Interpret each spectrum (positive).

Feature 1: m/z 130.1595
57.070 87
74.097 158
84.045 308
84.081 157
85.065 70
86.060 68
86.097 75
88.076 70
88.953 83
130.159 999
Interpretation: Tentative composition C8H20N+. Retention time: 29 s.

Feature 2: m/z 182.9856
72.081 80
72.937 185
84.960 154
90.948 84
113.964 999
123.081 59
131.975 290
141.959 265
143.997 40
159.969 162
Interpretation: Likely inorganic or metal-containing ion. (p = 0.80). Retention time: 19 s.

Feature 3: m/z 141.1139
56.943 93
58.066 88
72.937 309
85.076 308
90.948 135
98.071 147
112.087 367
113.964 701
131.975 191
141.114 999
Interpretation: Composition C6H13N4+; not identified further. Retention time: 56 s.

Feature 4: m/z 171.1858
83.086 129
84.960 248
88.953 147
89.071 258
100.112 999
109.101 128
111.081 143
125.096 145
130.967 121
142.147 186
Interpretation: Ion C10H23N2+, likely [M+H]+ of C10H22N2; structure open. Retention time: 52 s.

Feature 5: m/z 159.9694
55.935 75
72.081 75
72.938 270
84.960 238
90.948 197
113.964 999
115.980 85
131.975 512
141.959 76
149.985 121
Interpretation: Likely inorganic or metal-containing ion. (p = 0.80). Retention time: 49 s.

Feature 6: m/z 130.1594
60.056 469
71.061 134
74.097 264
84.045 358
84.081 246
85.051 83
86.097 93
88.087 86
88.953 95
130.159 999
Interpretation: Tentative composition C8H20N+. This scan alone may not settle the call. Retention time: 19 s.

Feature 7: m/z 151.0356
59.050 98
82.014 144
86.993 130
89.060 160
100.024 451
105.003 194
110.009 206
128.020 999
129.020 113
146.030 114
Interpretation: Reads as magnesium adduct ion (MgC5H7N2O2+). (p = 0.79). Retention time: 50 s.

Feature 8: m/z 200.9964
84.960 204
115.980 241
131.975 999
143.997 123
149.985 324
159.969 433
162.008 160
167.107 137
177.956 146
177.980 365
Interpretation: Likely inorganic or metal-containing ion. (p = 0.80). Retention time: 8 s.

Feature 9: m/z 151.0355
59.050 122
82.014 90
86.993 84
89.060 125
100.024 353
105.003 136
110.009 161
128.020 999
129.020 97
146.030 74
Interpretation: Reads as magnesium adduct ion (MgC5H7N2O2+). (p = 0.79). Retention time: 40 s.

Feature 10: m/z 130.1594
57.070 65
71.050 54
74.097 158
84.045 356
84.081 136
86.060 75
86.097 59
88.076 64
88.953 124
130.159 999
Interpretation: Tentative composition C8H20N+. Retention time: 49 s.

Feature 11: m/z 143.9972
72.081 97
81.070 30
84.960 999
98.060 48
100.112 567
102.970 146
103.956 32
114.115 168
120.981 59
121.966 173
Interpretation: No confident match or formula. Retention time: 5 s.

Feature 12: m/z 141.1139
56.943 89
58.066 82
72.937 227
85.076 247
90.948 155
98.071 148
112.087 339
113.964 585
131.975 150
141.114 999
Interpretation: Composition C6H13N4+; not identified further. Retention time: 45 s.

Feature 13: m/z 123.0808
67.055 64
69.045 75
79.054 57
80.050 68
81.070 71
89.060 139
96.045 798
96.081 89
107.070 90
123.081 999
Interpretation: Ion C8H11O+, likely [M+H]+ of C8H10O; structure open. Retention time: 10 s.

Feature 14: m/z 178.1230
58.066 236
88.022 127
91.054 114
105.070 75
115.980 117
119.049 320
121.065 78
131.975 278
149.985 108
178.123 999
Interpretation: Composition C11H16NO+; not identified further. Retention time: 30 s.

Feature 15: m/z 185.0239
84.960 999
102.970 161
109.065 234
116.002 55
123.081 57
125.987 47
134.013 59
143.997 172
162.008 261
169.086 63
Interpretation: Likely inorganic or metal-containing ion. This scan alone may not settle the call. (p = 0.78). Retention time: 28 s.

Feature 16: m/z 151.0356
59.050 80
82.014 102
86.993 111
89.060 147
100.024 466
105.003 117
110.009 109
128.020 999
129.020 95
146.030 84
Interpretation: Reads as magnesium adduct ion (MgC5H7N2O2+). (p = 0.79). Retention time: 61 s.

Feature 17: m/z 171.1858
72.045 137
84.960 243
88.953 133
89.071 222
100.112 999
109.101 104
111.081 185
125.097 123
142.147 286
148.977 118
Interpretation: Ion C10H23N2+, likely [M+H]+ of C10H22N2; structure open. (p = 0.85). Retention time: 39 s.
Annotated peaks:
- m/z 100.112 C6H14N+ (C4H9N lost)

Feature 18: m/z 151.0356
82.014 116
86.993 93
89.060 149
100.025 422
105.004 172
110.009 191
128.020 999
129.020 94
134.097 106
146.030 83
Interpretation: Reads as magnesium adduct ion (MgC5H7N2O2+). (p = 0.79). Retention time: 5 s.

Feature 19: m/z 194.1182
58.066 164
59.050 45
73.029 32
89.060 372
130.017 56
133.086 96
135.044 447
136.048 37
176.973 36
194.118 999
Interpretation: Tentative composition C11H16NO2+. (p = 0.66). Retention time: 37 s.
Possible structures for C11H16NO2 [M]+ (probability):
- 0.39 (3-carboxyphenyl)methyl-trimethylazanium, C[N+](C)(C)Cc1cccc(C(=O)O)c1
- 0.05 (4-carboxyphenyl)methyl-trimethylazanium, C[N+](C)(C)Cc1ccc(C(=O)O)cc1
- 0.56 none of these
Annotated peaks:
- m/z 194.118 C11H16NO2+ precursor
- m/z 135.044 C8H7O2+ (C3H9N lost)
- m/z 73.029 C3H5O2+
- m/z 59.050 C3H7O+
- m/z 58.066 C3H8N+

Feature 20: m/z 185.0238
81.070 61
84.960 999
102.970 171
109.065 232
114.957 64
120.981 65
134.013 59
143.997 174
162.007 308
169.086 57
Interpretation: Likely inorganic or metal-containing ion. This scan alone may not settle the call. (p = 0.78). Retention time: 38 s.

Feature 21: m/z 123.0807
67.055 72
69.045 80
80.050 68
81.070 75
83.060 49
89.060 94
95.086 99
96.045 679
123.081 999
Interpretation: Ion C8H11O+, likely [M+H]+ of C8H10O; structure open. Retention time: 56 s.

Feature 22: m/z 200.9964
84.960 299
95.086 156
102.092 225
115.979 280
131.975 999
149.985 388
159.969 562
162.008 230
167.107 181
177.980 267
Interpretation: Likely inorganic or metal-containing ion. This scan alone may not settle the call. (p = 0.78). Retention time: 24 s.

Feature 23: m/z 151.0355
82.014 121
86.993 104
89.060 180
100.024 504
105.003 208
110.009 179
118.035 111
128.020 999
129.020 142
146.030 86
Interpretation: Reads as magnesium adduct ion (MgC5H7N2O2+). (p = 0.79). Retention time: 29 s.

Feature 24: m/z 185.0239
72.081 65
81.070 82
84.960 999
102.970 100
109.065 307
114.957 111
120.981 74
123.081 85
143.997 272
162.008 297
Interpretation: Likely inorganic or metal-containing ion. (p = 0.80). Retention time: 7 s.

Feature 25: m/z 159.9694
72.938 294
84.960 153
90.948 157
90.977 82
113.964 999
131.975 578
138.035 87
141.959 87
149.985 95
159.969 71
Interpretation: Likely inorganic or metal-containing ion. (p = 0.80). Retention time: 38 s.

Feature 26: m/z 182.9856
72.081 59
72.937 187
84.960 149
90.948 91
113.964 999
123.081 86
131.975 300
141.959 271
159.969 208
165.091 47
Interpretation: Likely inorganic or metal-containing ion. (p = 0.80). Retention time: 50 s.

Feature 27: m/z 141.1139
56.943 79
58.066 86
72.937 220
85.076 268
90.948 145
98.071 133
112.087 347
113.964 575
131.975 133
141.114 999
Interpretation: Composition C6H13N4+; not identified further. Retention time: 25 s.

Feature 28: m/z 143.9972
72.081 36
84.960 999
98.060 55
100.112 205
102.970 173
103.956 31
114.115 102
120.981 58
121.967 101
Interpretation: No annotation. Retention time: 58 s.

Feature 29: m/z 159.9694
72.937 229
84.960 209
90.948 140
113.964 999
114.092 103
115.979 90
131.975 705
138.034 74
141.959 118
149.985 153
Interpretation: Likely inorganic or metal-containing ion. (p = 0.80). Retention time: 28 s.

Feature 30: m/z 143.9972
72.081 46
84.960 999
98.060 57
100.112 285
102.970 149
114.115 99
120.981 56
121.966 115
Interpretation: Unknown. Retention time: 27 s.

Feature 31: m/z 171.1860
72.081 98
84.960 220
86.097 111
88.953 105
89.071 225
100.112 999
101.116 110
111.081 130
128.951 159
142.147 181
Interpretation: Ion C10H23N2+, likely [M+H]+ of C10H22N2; structure open. (p = 0.81). Retention time: 28 s.
Annotated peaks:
- m/z 100.112 C6H14N+ (C4H9N lost)
- m/z 86.097 C5H12N+ (C5H11N lost)
- m/z 72.081 C4H10N+ (C6H13N lost)

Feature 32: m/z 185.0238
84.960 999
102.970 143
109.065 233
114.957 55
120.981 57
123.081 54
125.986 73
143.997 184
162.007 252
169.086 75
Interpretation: Likely inorganic or metal-containing ion. This scan alone may not settle the call. (p = 0.78). Retention time: 58 s.

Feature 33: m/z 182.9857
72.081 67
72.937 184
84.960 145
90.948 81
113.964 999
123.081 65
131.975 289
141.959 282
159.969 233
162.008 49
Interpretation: Likely inorganic or metal-containing ion. (p = 0.80). Retention time: 40 s.

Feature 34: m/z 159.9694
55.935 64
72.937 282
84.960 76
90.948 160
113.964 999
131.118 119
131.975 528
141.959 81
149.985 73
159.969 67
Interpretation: Likely inorganic or metal-containing ion. (p = 0.80). Retention time: 4 s.

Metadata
Acquired on: Q Exactive
Run type: blank
Study: U19 T1000 Serum Untargeted Metabolomics
Tags: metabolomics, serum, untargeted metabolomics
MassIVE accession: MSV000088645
